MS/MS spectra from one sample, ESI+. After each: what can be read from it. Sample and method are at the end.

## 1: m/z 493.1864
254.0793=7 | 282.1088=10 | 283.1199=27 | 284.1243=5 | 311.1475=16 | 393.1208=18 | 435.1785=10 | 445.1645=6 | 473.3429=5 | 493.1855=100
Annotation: Tentative composition C21H29N6O6S+. Likely class: Carboxylic acids and derivatives. Estimated probability 0.67. Retention 234 s.
Peak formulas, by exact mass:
  493.1855 = C21H29N6O6S+ (precursor)
  445.1645 = C20H25N6O4S+ loss of CH4O2
  435.1785 = C19H27N6O4S+ loss of C2H2O2
  393.1208 = C17H21N4O5S+
  282.1088 = C12H16N3O5+
Ranked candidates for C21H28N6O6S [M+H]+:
  CCCc1nn(C)c2c(=O)[nH]c(-c3cc(S(=O)(=O)NCCNCC(=O)O)ccc3OCC)nc12 (0.11)
  CCCc1nc(C)c2c(=O)[nH]c(-c3cc(S(=O)(=O)NCCNCC)ccc3OCC(=O)O)nn12 (in silico) (0.05)
  CCNCCNS(=O)(=O)c1ccc(OCC)c(-c2nn3c(CCC(=O)O)nc(C)c3c(=O)[nH]2)c1 (in silico) (0.04)
  CCCc1nc(C)c2c(=O)[nH]c(-c3cc(S(=O)(=O)NCCNCC(=O)O)ccc3OCC)nn12 (0.04)
  not listed (0.76)

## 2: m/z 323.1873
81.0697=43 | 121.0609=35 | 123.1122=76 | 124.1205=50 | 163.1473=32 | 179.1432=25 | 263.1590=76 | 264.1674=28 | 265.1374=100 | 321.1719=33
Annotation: Fragments with one fitting formula: 163.1473 C12H19+, 81.0697 C6H9+. Retention 302 s.

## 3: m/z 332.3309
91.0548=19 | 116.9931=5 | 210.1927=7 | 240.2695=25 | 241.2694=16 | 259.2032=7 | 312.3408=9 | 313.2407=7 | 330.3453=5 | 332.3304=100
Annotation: [M]+ of C23H42N: Benzyl-dimethyl-tetradecylammonium, CCCCCCCCCCCCCC[N+](C)(C)Cc1ccccc1, or an isomer much like it. Retention 466 s.

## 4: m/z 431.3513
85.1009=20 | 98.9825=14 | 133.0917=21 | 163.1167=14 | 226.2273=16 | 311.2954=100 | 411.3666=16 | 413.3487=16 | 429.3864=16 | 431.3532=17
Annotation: Tentative composition C28H47O3+. Estimated probability 0.84. Retention 491 s.
Peak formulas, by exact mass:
  431.3532 = C28H47O3+ (precursor)
  311.2954 = C20H39O2+
  85.1009 = C6H13+

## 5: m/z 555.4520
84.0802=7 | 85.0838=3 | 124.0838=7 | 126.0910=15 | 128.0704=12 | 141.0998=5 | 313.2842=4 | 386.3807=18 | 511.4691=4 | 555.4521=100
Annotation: Fragments with one fitting formula: 84.0802 C5H10N+. Often a marker: 84.0802 (lysine or pipecolate immonium); isomers are possible. Retention 547 s.

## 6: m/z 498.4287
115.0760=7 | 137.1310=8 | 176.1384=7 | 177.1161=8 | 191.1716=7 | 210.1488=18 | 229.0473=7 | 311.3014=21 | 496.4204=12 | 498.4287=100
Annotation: Fragments with one fitting formula: 115.0760 C6H11O2+. Retention 484 s.

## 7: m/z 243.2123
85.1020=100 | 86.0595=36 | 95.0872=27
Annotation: Tentative composition C18H27+. Possibly formed in the source. Estimated probability 0.81. Retention 579 s.
Peak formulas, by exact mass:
  85.1020 = C6H13+

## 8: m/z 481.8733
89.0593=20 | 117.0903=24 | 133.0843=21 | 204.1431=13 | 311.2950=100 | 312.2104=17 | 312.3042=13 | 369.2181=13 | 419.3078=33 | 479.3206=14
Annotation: Fragments with one fitting formula: 89.0593 C4H9O2+. Often a marker: 89.0593 (polyethylene glycol unit); isomers are possible. Retention 474 s.

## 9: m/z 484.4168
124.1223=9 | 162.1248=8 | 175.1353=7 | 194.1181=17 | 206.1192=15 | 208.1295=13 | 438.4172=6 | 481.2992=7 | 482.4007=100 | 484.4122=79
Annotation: Formula candidates: C32H54NO2+, score 0.23. Retention 465 s.

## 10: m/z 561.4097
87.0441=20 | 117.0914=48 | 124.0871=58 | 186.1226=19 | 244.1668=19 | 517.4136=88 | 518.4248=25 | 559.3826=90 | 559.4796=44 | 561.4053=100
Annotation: Fragments with one fitting formula: 117.0914 C6H13O2+, 87.0441 C4H7O2+. Retention 530 s.

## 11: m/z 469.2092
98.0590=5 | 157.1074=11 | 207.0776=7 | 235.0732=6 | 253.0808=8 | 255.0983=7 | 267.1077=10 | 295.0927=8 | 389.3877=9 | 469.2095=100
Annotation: Tentative composition C24H29N4O6+. This scan alone may not settle the call. Estimated probability 0.57. Retention 193 s.
Peak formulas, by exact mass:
  469.2095 = C24H29N4O6+ (precursor)
  295.0927 = C13H15N2O6+
  267.1077 = C11H15N4O4+
  255.0983 = C11H15N2O5+
  253.0808 = C11H13N2O5+
  235.0732 = C14H9N3O+•
  207.0776 = C13H9N3+•
  157.1074 = C6H13N4O+
  98.0590 = C5H8NO+

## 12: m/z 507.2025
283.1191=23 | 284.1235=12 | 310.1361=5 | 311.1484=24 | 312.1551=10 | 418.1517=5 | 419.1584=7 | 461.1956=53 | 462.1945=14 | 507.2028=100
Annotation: C22H31N6O6S+; most likely C22H30N6O6S as [M+H]+. No structure assigned. Likely class: Carboxylic acids and derivatives. Estimated probability 0.88. Retention 217 s.
Peak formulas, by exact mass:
  507.2028 = C22H31N6O6S+ (precursor)
  461.1956 = C21H29N6O4S+ loss of CH2O2
  418.1517 = C19H24N5O4S+ loss of C3H7NO2
  312.1551 = C14H22N3O5+
  310.1361 = C18H20N3S+
  284.1235 = C12H18N3O5+
Ranked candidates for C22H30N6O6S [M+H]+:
  CCCc1nn(C)c2c(=O)[nH]c(-c3cc(S(=O)(=O)NCCN(C)CC(=O)O)ccc3OCC)nc12 (in silico) (0.13)
  not listed (0.87)

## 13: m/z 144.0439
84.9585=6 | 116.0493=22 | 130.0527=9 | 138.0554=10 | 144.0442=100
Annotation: Tentative composition C9H6NO+. Retention 147 s.

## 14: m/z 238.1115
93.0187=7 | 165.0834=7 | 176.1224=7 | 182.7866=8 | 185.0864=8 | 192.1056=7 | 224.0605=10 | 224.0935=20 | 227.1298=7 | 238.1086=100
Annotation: Neutral losses: CH2O2 to 192.1056. Retention 237 s.

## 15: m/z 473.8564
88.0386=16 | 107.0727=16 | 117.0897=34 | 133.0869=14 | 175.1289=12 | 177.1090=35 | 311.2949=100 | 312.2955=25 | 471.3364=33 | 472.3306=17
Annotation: Fragments with one fitting formula: 88.0386 C3H6NO2+. Retention 475 s.

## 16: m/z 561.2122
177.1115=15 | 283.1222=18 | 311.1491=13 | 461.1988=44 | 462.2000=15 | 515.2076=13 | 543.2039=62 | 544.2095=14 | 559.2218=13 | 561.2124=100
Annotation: Neutral losses: CH2O2 to 515.2076. Formula candidates: C31H34N2O6P+, score 0.16. Retention 263 s.

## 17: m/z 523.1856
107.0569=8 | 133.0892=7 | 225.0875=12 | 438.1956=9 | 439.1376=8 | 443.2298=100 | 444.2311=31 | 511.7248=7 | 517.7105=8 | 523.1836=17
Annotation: Neutral losses: SO3 to 443.2298. Retention 185 s.

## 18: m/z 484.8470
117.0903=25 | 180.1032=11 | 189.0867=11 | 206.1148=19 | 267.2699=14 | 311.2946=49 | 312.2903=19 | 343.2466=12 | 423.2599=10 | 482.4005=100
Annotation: No annotation. Retention 474 s.

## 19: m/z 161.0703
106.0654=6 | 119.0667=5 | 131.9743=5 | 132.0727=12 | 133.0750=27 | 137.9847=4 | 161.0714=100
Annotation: C9H9N2O+; most likely C9H8N2O as [M+H]+. No structure assigned. This scan alone may not settle the call. Estimated probability 0.89. Retention 174 s.
Peak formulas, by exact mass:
  161.0714 = C9H9N2O+ (precursor)
  133.0750 = C8H9N2+ loss of CO
  106.0654 = C7H8N+ loss of C2HNO

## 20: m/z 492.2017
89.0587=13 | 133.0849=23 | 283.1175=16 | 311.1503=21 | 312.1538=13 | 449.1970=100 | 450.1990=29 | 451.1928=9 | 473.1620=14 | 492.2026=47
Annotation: Neutral losses: HNCO to 449.1970. Fragments with one fitting formula: 89.0587 C4H9O2+. Retention 242 s.

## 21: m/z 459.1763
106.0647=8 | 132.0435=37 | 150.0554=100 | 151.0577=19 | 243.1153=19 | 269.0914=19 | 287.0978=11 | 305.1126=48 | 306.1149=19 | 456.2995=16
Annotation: Fragments with one fitting formula: 106.0647 C7H8N+. Retention 257 s.

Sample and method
Species: Homo sapiens
Acquired on: maXis impact HD
Extract: 90% ethanol-water
Method: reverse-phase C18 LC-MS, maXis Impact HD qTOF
Material: stool (fecal swab)
Study: American Gut Phase 1 - Metabolomics
MassIVE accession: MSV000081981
